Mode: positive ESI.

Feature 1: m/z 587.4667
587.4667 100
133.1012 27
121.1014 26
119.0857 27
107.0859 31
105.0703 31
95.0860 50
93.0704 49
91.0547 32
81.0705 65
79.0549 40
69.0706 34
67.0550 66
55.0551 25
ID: Best ion formula, uncertain: C37H63O5+. CE 27.5.

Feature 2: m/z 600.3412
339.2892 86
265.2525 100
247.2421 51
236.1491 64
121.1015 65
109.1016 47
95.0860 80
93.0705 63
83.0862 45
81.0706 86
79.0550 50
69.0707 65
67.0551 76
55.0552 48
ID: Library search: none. Tentative formulas, best first: C27H54NO11S+ (score 0.08, explains 84%). Low-mass fragments fit 121.1015 C9H13+, 95.0860 C7H11+, 81.0706 C6H9+. CE 27.5.

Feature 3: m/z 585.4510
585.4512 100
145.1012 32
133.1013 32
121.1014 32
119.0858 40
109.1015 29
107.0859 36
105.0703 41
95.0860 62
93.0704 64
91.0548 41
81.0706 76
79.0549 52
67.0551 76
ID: Best ion formula, uncertain: C37H61O5+. CE 27.5.

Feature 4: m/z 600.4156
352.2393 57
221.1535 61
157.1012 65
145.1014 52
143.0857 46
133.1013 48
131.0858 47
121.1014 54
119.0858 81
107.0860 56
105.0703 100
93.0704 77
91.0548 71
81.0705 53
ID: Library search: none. No confident formula. Low-mass fragments fit 119.0858 C9H11+, 105.0703 C8H9+, 93.0704 C7H9+. CE 27.5.

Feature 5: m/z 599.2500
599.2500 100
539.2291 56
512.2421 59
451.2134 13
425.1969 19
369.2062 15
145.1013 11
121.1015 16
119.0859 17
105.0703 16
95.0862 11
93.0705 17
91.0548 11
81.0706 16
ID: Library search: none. Tentative formulas, best first: C32H39O11+ (score 0.38, explains 92%). Mass differences fit C2H4O2 to 539.2291. Low-mass fragments fit 119.0859 C9H11+, 93.0705 C7H9+, 81.0706 C6H9+. CE 27.5.

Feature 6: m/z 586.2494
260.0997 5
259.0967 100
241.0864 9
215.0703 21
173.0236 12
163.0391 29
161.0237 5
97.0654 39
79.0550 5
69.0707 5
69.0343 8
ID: Likely formula C27H36O13 ([M+NH4]+, ion C27H40NO13+). Estimated probability 0.76. CE 27.5.

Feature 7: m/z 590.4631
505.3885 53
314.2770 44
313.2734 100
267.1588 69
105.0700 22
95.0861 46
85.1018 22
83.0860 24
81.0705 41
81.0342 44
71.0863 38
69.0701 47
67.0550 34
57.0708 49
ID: Likely formula C32H60O8 ([M+NH4]+, ion C32H64NO8+). Estimated probability 0.92. CE 27.5.

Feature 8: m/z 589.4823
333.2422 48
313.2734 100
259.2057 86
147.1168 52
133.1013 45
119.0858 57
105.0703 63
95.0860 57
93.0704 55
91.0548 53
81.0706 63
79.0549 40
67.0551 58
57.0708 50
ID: Fragment formulas: 259.2057 C18H27O+, 105.0703 C8H9+, 81.0706 C6H9+, 67.0551 C5H7+. Ion formula C37H65O5+; adduct and structure open. Likely class: Glycerolipids. Estimated probability 0.99. CE 27.5.

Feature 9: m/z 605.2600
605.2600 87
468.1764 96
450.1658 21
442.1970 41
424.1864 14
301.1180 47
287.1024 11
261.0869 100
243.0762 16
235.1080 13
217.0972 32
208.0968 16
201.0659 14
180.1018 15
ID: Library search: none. Tentative formulas, best first: C32H37N4O8+ (score 0.11, explains 96%). CE 27.5.

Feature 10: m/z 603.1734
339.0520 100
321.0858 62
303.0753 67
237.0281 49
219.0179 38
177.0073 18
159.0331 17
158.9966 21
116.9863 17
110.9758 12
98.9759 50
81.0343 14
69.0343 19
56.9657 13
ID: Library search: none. No confident formula. Low-mass fragments fit 81.0343 C5H5O+. CE 27.5.

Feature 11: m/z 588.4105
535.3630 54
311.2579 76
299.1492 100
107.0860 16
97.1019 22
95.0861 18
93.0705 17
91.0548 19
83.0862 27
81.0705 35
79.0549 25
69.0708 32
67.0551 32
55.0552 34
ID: Best ion formula, uncertain: C31H58NO9+. Estimated probability 0.60. CE 27.5.

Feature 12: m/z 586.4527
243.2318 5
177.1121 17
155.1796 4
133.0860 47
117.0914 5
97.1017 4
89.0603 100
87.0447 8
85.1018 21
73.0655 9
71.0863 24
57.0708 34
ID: Peaks explained: 133.0860 C6H13O3+, 89.0603 C4H9O2+, 71.0863 C5H11+, 57.0708 C4H9+. Tentatively CCCCCCCCCCCOCCOCCOCCOCCOCCOCCOCCOCCOCCO or a related isomer (C29H60O10, [M+NH4]+). Likely class: Organooxygen compounds. Estimated probability 0.62. CE 27.5.
Candidates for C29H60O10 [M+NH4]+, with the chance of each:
  CCCCCCCCCCCOCCOCCOCCOCCOCCOCCOCCOCCOCCO (0.62)
  other (0.38)

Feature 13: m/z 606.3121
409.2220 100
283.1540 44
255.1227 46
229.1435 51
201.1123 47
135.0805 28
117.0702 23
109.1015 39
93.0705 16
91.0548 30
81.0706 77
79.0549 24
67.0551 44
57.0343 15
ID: Best ion formula, uncertain: C28H48NO13+. Estimated probability 0.84. CE 27.5.

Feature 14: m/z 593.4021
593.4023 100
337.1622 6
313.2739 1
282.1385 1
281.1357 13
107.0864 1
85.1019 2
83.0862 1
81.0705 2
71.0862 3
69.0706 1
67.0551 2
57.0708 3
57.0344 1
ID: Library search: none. Tentative formulas, best first: C29H57N2O10+ (score 0.10, explains 71%). Low-mass fragments fit 85.1019 C6H13+, 81.0705 C6H9+, 71.0862 C5H11+. CE 27.5.

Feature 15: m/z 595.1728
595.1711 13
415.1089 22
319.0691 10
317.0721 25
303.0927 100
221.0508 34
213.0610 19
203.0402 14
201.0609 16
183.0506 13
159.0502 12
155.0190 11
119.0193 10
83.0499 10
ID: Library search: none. No confident formula. Mass differences fit C6H12O6 to 415.1089. Low-mass fragments fit 83.0499 C5H7O+. CE 27.5.

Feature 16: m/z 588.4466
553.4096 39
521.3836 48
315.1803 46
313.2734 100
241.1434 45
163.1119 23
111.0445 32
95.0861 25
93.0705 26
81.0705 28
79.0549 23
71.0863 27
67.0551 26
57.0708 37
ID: Likely formula C32H58O8 ([M+NH4]+, ion C32H62NO8+). Estimated probability 1.00. CE 27.5.

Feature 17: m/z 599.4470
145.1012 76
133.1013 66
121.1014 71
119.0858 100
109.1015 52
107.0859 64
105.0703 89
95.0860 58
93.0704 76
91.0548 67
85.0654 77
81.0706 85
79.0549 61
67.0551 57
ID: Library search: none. Tentative formulas, best first: C41H59O3+ (score 0.42, explains 83%). Low-mass fragments fit 119.0858 C9H11+, 105.0703 C8H9+, 81.0706 C6H9+. CE 27.5.

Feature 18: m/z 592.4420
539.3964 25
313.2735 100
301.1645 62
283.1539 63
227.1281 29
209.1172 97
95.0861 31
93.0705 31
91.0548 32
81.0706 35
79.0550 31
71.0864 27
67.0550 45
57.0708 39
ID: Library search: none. Tentative formulas, best first: C31H62NO9+ (score 0.56, explains 73%). Low-mass fragments fit 95.0861 C7H11+, 91.0548 C7H7+, 81.0706 C6H9+. Often a marker: 91.0548 (benzyl or tropylium); isomers are possible. CE 27.5.

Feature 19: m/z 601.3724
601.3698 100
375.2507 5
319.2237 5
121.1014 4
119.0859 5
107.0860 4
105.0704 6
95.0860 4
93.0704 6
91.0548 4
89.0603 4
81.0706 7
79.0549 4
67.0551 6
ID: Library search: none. No confident formula. Low-mass fragments fit 105.0704 C8H9+, 93.0704 C7H9+, 81.0706 C6H9+. CE 27.5.

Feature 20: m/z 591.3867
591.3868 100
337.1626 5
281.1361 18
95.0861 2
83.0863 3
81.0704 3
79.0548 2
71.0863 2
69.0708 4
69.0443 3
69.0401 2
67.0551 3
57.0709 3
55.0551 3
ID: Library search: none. Tentative formulas, best first: C38H55O3S+ (score 0.54, explains 62%); C32H56NaO8+ (score 0.13, explains 62%). The first would be C38H54O3S as [M+H]+. Assuming C38H55O3S+: fragments: 337.1626 C22H25OS+, 281.1361 C19H21S+, 81.0704 C6H9+, 69.0708 C5H9+. CE 27.5.

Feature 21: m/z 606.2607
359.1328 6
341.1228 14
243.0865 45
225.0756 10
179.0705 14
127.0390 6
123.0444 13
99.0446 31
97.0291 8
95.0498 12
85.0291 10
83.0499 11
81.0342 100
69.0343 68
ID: Best ion formula, uncertain: C23H44NO17+. Estimated probability 0.60. CE 27.5.
Candidates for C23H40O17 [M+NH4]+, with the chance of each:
  CC1OC(CO)C(OC2OC(COC3(C(=O)O)CC(O)C(C)C(C(O)C(O)CO)O3)C(O)C(O)C2O)C(O)C1O (0.13)
  COC1OCC(O)C(O)C1OC1OC(C)C(OC2OCC(O)C(OC3OC(C)C(O)C(O)C3O)C2O)C(O)C1O (0.06)
  COC1CC(O)C(OC2OC(COC3(C(=O)O)CC(O)C(C)C(C(O)C(O)CO)O3)C(O)C(O)C2O)C(CO)O1 (0.05)
  COC1OCC(O)C(OC2OC(C)C(O)C(O)C2O)C1OC1OC(C)C(OC2OCC(O)C(O)C2O)C(O)C1O (0.05)
  OCC1OC(O)C(O)CC1OC1OC(COC2CC(O)C(O)C(COC3OCC(O)CC3O)O2)C(O)C(O)C1O (0.05)
  other (0.66)

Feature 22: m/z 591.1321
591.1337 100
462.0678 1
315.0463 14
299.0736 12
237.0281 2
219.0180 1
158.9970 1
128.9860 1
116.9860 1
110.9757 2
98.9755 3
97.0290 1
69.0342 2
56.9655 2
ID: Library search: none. No confident formula. Low-mass fragments fit 97.0290 C5H5O2+, 69.0342 C4H5O+. CE 27.5.

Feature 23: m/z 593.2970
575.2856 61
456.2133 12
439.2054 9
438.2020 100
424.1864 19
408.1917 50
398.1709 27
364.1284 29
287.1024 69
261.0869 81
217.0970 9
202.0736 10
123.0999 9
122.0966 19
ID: Best ion formula, uncertain: C32H41N4O7+. Estimated probability 0.50. CE 27.5.

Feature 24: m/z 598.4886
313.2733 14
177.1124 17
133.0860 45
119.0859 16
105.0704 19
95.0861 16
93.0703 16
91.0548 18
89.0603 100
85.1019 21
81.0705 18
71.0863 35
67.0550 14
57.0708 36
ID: Likely formula C31H64O9 ([M+NH4]+, ion C31H68NO9+). Likely class: Organooxygen compounds. Estimated probability 0.84. CE 27.5.
Candidates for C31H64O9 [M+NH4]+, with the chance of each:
  CCCCCCCCCCCCCCCOCCOCCOCCOCCOCCOCCOCCOCCO (0.44)
  CCCCCCCCOCCOCCOCCOCCOCCOCCOCCOCCOCCCCCCC (0.04)
  CC(C)(C)OCCCCCCCCCCCCCOCCOCCOCCOCCOCCOCCOCCO (0.03)
  other (0.49)

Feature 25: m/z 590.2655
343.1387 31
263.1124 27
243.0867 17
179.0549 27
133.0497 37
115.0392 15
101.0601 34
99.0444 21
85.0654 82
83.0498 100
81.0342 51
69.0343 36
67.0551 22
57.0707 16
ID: Fragment formulas: 133.0497 C5H9O4+, 85.0654 C5H9O+, 83.0498 C5H7O+, 81.0342 C5H5O+. Best ion formula, uncertain: C23H44NO16+. Estimated probability 0.53. CE 27.5.

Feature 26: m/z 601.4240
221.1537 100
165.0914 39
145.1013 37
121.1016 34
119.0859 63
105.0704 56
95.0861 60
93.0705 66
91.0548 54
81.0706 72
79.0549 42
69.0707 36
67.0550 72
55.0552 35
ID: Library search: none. No confident formula. Low-mass fragments fit 119.0859 C9H11+, 93.0705 C7H9+, 81.0706 C6H9+. CE 27.5.

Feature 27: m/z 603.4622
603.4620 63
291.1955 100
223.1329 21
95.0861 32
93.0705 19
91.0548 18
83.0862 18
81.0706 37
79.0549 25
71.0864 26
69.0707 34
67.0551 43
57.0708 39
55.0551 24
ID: Likely formula C37H66O8 ([M+H-2H2O]+, ion C37H63O6+). Estimated probability 0.74. CE 27.5.

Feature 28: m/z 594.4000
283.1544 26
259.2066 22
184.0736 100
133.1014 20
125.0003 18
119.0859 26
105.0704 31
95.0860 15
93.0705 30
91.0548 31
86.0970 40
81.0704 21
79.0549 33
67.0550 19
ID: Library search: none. Tentative formulas, best first: C33H56NO8+ (score 0.82, explains 91%). Assuming C33H56NO8+: fragment formulas: 86.0970 C5H12N+, 79.0549 C6H7+. CE 27.5.

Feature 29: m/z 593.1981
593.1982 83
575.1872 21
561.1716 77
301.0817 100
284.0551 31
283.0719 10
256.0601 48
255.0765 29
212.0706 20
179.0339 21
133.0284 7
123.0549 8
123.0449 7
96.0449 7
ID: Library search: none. No confident formula. Low-mass fragments fit 123.0449 C7H7O2+, 96.0449 C5H6NO+. CE 27.5.

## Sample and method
Organism listed for the study: Lygodium japonicum
Mass spectrometer: Q Exactive
Data set: Reference metabolome of Lygodium japonicum, several tissues, redundant spectra removed
